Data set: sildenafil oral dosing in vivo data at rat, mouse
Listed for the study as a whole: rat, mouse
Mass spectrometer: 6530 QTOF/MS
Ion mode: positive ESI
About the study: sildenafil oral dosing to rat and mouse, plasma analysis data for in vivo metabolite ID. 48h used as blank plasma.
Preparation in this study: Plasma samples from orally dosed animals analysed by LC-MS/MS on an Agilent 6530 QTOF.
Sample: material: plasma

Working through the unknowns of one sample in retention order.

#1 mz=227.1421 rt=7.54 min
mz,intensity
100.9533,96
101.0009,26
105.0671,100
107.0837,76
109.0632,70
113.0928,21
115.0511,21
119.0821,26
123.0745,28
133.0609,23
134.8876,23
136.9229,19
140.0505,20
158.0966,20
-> Low-mass fragments fit 158.0966 C11H12N+.

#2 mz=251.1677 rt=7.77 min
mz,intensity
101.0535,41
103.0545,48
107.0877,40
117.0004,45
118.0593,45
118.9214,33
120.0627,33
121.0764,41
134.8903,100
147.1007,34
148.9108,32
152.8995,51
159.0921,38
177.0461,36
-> No annotation.

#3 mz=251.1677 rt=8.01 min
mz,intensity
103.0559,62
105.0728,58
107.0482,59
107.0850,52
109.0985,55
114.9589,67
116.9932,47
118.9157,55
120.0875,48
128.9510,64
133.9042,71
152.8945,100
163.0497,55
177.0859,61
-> No confident match or formula.

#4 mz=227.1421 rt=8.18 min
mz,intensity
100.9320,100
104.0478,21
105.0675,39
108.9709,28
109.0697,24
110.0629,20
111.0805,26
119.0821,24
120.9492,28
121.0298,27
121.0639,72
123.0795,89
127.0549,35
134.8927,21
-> Low-mass fragments fit 127.0549 C10H7+, 111.0805 C7H11O+.

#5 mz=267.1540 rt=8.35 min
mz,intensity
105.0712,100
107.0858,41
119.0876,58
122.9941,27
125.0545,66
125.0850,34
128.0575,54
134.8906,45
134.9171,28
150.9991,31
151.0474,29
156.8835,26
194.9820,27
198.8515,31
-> Low-mass fragments fit 107.0858 C8H11+.

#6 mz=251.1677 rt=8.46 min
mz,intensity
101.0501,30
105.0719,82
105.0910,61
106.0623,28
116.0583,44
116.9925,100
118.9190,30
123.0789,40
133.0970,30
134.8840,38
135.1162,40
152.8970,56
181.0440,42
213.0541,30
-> Low-mass fragments fit 105.0910 C5H13O2+.

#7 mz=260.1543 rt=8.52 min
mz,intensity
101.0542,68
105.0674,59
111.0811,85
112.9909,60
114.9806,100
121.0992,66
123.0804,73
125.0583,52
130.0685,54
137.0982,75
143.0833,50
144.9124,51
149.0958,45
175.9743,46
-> Low-mass fragments fit 111.0811 C7H11O+.

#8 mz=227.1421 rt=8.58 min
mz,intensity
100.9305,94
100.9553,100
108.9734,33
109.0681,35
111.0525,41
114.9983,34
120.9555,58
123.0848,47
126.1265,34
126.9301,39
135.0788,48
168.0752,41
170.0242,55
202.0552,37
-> No annotation.

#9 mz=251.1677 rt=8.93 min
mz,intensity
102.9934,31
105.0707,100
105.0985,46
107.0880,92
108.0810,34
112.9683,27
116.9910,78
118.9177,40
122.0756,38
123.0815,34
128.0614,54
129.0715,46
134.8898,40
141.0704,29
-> Not annotated.

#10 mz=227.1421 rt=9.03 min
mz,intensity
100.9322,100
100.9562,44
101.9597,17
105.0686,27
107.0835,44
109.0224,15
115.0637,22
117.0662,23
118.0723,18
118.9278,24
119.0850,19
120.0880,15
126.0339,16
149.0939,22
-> Low-mass fragments fit 119.0850 C9H11+.

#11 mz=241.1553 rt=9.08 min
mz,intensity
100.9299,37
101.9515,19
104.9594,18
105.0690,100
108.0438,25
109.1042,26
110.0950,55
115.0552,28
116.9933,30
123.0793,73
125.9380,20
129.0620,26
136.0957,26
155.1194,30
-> Best ion formula, uncertain: C12H21N2O3+. A better scan would help confirm this.

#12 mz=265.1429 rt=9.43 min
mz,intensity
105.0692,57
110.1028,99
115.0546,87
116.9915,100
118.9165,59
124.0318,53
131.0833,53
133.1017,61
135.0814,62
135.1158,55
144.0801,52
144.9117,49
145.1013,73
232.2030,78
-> The ion is C15H21O4+. Some main peaks are unassigned, so the spectrum may be mixed.

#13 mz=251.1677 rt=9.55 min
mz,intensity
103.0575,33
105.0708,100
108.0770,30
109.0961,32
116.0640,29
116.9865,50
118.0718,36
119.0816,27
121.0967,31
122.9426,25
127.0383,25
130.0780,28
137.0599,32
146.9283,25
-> Unassigned.

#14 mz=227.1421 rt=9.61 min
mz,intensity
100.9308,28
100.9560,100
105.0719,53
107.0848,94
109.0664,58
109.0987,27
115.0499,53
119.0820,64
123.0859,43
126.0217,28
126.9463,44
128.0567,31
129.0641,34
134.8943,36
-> Low-mass fragments fit 107.0848 C8H11+.

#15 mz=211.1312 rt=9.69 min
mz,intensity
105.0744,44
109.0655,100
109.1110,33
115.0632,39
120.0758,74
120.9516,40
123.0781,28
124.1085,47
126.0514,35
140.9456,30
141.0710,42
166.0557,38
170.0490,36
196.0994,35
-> Not annotated.
